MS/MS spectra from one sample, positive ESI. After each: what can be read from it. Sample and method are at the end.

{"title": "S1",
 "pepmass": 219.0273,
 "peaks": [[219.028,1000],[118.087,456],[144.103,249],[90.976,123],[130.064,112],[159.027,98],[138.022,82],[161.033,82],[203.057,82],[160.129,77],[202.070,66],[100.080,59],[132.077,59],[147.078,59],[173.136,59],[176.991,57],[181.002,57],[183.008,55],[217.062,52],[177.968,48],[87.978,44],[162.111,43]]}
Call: Mass differences fit 2 H2O to 183.008. Observed at 0.3 min.

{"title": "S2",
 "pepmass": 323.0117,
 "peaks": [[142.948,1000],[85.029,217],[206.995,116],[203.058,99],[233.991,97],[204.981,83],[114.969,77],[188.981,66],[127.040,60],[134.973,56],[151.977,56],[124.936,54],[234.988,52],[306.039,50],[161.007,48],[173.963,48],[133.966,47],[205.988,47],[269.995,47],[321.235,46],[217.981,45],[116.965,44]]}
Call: Mass differences fit C6H12O6 to 142.948. Fragments with one fitting formula: 85.029 C4H5O2+. Observed at 0.3 min.

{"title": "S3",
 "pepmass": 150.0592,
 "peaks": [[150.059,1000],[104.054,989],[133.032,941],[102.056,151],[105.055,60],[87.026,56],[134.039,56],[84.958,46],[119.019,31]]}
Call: Mass differences fit NH3 to 133.032, CH2O2 to 104.054, CH4S to 102.056. Fragments with one fitting formula: 102.056 C4H8NO2+. Observed at 0.4 min.

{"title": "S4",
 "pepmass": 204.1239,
 "peaks": [[204.124,1000,"precursor"],[85.030,311,"C4H5O2+"],[145.052,75],[113.022,22],[144.103,18,"C7H14NO2+"],[156.986,11],[86.031,10]]}
Call: Best ion formula, uncertain: C9H18NO4+. This scan alone may not settle the call. Observed at 0.4 min.

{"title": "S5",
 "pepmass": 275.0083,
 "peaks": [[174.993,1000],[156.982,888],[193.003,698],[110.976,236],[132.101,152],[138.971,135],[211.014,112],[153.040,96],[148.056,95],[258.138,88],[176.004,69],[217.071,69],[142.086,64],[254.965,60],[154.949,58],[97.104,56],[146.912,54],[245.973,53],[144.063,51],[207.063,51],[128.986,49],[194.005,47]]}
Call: Reads as metal adduct ion. Observed at 0.5 min.

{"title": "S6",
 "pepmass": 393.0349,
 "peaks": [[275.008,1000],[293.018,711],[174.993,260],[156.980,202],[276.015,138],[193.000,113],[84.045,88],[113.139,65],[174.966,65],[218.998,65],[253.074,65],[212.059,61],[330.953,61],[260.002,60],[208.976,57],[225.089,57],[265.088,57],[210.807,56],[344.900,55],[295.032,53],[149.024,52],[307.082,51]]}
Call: Fragments with one fitting formula: 84.045 C4H6NO+. Ranked ion formulas (unconfirmed): C11H13N4O10S+, score 0.27. Observed at 0.5 min.

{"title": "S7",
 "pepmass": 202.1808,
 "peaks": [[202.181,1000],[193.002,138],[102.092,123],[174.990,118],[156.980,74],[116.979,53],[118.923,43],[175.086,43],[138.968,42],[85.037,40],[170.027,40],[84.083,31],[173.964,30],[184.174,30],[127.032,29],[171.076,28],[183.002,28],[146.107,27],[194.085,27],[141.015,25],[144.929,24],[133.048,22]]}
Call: Best ion formula, uncertain: C11H24NO2+. This scan alone may not settle the call. Observed at 0.6 min.

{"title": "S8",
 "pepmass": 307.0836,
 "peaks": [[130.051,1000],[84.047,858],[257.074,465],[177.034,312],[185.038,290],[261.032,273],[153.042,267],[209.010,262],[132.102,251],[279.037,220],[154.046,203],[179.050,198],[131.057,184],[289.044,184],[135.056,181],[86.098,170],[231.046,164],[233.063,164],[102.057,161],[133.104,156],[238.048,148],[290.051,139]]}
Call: Fragments with one fitting formula: 130.051 C5H8NO3+. Observed at 0.6 min.

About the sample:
Organism: Mus musculus
MS platform: maXis 4G
Run details: setting: specific-pathogen-free; dose: undiluted; material: portal vein blood plasma; extract: methanol
Study: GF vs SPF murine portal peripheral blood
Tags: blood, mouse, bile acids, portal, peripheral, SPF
